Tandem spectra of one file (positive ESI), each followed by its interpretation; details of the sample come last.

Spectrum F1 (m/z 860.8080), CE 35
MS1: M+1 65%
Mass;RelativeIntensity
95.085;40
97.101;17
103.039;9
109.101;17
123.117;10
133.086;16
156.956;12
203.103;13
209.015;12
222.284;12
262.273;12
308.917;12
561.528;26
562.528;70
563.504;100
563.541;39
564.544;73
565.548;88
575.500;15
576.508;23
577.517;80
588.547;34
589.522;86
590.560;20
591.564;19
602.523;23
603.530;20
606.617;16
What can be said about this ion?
Likely formula C55H102O5 ([M+NH4]+, ion C55H106NO5+). Elutes at 793 s.

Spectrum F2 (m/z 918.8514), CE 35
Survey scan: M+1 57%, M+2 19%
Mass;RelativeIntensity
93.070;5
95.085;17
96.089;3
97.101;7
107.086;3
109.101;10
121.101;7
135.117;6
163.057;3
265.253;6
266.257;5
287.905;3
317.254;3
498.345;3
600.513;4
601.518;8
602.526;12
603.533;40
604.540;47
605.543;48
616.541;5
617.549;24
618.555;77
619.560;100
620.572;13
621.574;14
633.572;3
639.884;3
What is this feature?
Ion formula C58H112NO6+; adduct and structure open. Elutes at 794 s.

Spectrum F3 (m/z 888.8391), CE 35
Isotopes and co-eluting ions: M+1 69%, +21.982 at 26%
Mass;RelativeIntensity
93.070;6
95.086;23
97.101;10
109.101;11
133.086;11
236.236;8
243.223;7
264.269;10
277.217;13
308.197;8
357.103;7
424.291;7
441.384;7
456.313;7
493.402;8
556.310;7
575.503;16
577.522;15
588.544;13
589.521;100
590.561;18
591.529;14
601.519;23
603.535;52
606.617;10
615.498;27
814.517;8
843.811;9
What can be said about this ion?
Tentative composition C57H110NO5+. Elutes at 794 s.
Peaks: 606.617: C40H80NO2+; 603.535: C39H71O4+; 589.521: C38H69O4+; 575.503: C37H67O4+; 277.217: C18H29O2+; 264.269: C18H34N+; 109.101: C8H13+; 97.101: C7H13+; 95.086: C7H11+; 93.070: C7H9+

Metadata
Organism: Homo sapiens
Instrument: Obitrap ID-X Tribrid
Sample metadata: method: reversed-phase C18, positive ESI, lipidomics; material: tibial bone; clinical group: deceased body donor; decomposition stage: Fresh; time: 2-10 days (fresh, pre-placement)
Study: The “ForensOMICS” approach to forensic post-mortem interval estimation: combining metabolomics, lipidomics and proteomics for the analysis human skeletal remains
